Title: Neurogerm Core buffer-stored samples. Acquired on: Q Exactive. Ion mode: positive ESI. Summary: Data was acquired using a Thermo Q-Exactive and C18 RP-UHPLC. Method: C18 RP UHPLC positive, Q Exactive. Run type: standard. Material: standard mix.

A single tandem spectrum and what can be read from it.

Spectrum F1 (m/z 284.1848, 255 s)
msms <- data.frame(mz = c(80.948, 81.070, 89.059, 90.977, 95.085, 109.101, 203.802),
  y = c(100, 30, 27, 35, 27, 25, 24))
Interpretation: Ion formula probably C15H26NO4+.
